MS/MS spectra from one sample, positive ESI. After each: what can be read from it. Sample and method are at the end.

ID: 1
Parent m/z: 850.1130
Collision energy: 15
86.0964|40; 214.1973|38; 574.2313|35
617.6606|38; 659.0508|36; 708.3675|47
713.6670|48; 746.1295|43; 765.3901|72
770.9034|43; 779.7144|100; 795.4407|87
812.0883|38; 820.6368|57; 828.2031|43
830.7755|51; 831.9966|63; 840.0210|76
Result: No confident match or formula. The spectrum may be mixed. Observed at 10.2 min.

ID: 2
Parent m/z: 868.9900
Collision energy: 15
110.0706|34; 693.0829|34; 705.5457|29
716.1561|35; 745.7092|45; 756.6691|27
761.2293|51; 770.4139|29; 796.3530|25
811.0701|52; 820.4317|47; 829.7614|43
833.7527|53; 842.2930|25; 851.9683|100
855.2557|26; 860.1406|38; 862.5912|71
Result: Precursor loses NH3 to 851.9683. The spectrum may be mixed. Observed at 9.9 min.

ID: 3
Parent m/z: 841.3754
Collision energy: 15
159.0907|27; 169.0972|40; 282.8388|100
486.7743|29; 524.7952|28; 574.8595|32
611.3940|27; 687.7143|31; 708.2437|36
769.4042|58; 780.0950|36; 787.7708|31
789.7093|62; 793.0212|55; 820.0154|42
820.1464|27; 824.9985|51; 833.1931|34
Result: No confident match or formula. The spectrum may be mixed. Observed at 10.3 min.

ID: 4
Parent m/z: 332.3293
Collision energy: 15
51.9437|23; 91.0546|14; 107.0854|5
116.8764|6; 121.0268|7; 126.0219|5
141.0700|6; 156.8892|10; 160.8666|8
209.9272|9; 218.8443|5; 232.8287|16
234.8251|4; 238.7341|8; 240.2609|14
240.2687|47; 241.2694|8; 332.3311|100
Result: Tentatively Benzyl-dimethyl-tetradecylammonium, CCCCCCCCCCCCCC[N+](C)(C)Cc1ccccc1 or a related isomer (C23H42N, [M]+). Observed at 10.6 min.

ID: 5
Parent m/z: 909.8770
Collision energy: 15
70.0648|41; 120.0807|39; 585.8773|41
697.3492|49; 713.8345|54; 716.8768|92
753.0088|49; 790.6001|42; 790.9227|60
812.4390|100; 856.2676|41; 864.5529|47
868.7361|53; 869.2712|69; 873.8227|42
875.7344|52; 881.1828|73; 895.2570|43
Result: Unknown. The spectrum may be mixed. Observed at 10.3 min.

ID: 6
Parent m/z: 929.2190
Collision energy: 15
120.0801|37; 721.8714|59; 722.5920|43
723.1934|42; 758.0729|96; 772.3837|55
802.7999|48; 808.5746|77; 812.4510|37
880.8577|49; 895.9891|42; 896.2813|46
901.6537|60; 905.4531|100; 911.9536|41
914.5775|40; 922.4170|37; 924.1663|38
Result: Unknown. The spectrum may be mixed. Observed at 9.8 min.

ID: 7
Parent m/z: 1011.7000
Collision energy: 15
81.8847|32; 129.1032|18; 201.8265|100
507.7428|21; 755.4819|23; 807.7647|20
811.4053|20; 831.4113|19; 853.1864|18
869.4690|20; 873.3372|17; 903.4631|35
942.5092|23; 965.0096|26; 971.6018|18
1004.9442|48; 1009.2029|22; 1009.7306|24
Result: Unknown. The spectrum may be mixed. Observed at 10.5 min.

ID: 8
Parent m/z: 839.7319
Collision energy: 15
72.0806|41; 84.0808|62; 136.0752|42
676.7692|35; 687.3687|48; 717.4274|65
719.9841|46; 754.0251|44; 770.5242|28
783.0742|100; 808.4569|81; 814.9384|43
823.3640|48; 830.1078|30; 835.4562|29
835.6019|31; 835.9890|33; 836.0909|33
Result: Unknown. The spectrum may be mixed. Observed at 9.9 min.

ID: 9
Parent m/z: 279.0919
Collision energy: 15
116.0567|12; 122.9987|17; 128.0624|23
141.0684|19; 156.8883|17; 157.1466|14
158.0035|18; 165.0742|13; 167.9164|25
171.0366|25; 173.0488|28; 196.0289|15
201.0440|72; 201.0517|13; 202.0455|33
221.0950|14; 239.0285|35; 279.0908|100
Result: [M+H]+ of C18H15OP; best candidate, uncertain: Triphenylphosphine oxide, O=P(c1ccccc1)(c1ccccc1)c1ccccc1. Observed at 10.4 min.

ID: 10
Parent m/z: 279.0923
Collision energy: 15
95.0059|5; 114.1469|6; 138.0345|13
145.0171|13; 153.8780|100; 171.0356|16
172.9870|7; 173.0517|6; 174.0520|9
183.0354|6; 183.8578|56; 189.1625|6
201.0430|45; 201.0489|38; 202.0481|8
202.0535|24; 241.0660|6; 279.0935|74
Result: Tentative composition C18H16OP+. Much of the strong signal is not assigned to this ion. Observed at 10.5 min.

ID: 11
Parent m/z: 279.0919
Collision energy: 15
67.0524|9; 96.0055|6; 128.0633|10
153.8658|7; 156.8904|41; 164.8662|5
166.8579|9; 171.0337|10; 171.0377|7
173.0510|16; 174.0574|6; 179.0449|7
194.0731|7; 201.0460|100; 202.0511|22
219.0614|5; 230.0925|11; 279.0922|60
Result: [M+H]+ of C18H15OP; best candidate, uncertain: Triphenylphosphine oxide, O=P(c1ccccc1)(c1ccccc1)c1ccccc1. Likely class: Benzene and substituted derivatives. (p = 0.62). Observed at 10.4 min.
Peak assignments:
- 279.0922: C18H16OP+ precursor
- 201.0460: C12H10OP+
Chance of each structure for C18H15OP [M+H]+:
- Triphenylphosphine oxide, O=P(c1ccccc1)(c1ccccc1)c1ccccc1 0.62
- other 0.38

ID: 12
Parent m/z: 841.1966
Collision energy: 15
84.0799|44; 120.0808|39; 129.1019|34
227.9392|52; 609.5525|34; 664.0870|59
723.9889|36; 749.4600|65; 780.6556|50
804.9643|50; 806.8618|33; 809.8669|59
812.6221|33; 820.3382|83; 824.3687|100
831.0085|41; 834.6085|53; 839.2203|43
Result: Not annotated. The spectrum may be mixed. Observed at 9.8 min.

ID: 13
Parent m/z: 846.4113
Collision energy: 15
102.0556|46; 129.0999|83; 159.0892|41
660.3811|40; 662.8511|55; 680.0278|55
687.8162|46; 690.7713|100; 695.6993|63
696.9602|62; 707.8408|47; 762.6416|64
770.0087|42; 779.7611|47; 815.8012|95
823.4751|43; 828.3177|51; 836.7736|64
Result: No annotation. The spectrum may be mixed. Observed at 10.3 min.

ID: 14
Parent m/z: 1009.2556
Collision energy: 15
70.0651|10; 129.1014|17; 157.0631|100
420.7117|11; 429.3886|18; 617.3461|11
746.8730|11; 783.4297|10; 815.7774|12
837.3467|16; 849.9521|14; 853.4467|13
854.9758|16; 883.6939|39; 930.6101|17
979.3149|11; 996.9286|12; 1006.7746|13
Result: No annotation. The spectrum may be mixed. Observed at 10.6 min.

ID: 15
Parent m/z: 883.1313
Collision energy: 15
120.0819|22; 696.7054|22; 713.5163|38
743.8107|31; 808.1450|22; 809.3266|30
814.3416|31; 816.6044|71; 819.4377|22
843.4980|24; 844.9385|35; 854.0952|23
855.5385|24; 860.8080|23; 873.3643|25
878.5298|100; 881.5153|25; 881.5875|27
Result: Unknown. The spectrum may be mixed. Observed at 9.7 min.

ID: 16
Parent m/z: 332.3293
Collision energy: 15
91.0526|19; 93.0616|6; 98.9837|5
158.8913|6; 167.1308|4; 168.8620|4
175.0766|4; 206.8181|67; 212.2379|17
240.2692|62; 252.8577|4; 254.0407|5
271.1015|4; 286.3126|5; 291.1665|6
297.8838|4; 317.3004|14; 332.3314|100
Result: Tentative composition C23H42N+. (p = 0.90). Observed at 10.6 min.
Peak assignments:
- 332.3314: C23H42N+ precursor
- 240.2692: C16H34N+
- 212.2379: C14H30N+
- 91.0526: C7H7+

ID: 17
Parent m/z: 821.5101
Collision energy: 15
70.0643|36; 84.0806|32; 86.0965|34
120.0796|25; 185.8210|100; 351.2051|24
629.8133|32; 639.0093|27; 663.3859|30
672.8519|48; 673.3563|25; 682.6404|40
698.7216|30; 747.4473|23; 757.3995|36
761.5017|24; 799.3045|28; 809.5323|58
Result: No annotation. The spectrum may be mixed. Observed at 9.8 min.

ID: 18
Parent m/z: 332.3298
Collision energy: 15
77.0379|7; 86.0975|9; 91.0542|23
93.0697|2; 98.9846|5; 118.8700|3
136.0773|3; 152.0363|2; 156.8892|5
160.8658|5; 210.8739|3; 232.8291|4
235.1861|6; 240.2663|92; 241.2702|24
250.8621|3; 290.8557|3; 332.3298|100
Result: Benzyl-dimethyl-tetradecylammonium, CCCCCCCCCCCCCC[N+](C)(C)Cc1ccccc1 or a close isomer (C23H42N, [M]+). Likely class: Benzene and substituted derivatives. A better scan would help confirm this. (p = 0.93). Observed at 10.6 min.
Peak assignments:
- 332.3298: C23H42N+ precursor
- 240.2663: C16H34N+
- 91.0542: C7H7+
- 86.0975: C5H12N+
- 77.0379: C6H5+
Chance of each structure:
- Benzyl-dimethyl-tetradecylammonium, CCCCCCCCCCCCCC[N+](C)(C)Cc1ccccc1 as [M]+ 0.39
- N-benzylhexadecan-1-amine, CCCCCCCCCCCCCCCCNCc1ccccc1 as [M+H]+ 0.05
- Piptamine(antibiotic), CCCCCCCCCCCCCCCN(C)Cc1ccccc1 as [M+H]+ 0.03
- other 0.53

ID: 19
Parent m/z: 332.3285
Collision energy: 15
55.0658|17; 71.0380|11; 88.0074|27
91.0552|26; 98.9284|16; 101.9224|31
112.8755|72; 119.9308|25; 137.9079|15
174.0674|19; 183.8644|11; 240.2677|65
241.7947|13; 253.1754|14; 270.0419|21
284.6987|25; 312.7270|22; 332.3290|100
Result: Tentative composition C23H42N+. Much of the strong signal is not assigned to this ion. Observed at 10.6 min.

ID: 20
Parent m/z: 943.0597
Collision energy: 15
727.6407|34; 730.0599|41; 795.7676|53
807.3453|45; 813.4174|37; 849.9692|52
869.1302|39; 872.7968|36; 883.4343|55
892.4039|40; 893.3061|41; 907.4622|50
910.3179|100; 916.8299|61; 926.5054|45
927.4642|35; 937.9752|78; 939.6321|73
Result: Unknown. The spectrum may be mixed. Observed at 10.4 min.

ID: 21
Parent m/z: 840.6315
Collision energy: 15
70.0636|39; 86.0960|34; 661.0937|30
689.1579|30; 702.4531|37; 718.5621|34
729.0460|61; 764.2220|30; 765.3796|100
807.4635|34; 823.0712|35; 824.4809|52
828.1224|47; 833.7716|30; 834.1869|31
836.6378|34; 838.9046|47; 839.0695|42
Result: No annotation. The spectrum may be mixed. Observed at 9.9 min.

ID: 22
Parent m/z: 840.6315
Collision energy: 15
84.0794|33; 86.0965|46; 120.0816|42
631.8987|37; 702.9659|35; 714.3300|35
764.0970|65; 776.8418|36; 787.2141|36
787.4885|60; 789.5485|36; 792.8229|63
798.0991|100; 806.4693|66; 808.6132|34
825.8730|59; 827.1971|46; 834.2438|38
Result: No confident match or formula. The spectrum may be mixed. Observed at 9.9 min.

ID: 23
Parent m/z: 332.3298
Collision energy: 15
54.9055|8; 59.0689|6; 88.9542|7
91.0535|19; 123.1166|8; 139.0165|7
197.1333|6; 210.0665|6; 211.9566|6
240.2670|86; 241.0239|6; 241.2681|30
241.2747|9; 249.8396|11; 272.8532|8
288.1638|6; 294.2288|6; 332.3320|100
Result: Tentatively Benzyl-dimethyl-tetradecylammonium, CCCCCCCCCCCCCC[N+](C)(C)Cc1ccccc1 or a related isomer (C23H42N, [M]+). (p = 0.62). Observed at 10.6 min.
Peak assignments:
- 332.3320: C23H42N+ precursor
- 240.2670: C16H34N+
- 123.1166: C9H15+
- 91.0535: C7H7+
Chance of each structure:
- Benzyl-dimethyl-tetradecylammonium, CCCCCCCCCCCCCC[N+](C)(C)Cc1ccccc1 as [M]+ 0.62
- N-benzylhexadecan-1-amine, CCCCCCCCCCCCCCCCNCc1ccccc1 as [M+H]+ 0.08
- Piptamine(antibiotic), CCCCCCCCCCCCCCCN(C)Cc1ccccc1 as [M+H]+ 0.04
- other 0.26

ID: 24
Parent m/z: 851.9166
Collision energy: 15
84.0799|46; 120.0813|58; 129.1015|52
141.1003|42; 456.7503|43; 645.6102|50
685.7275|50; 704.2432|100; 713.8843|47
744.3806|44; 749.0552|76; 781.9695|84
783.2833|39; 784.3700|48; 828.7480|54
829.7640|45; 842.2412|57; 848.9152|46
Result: No confident match or formula. The spectrum may be mixed. Observed at 10.0 min.

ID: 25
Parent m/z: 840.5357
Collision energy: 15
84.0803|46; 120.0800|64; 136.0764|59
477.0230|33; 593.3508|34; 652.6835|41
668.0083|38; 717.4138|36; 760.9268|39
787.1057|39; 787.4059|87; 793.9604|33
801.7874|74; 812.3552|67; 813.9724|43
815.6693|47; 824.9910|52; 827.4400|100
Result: Unknown. The spectrum may be mixed. Observed at 10.0 min.

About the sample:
Mass spectrometer: Waters SYNAPT G2-S
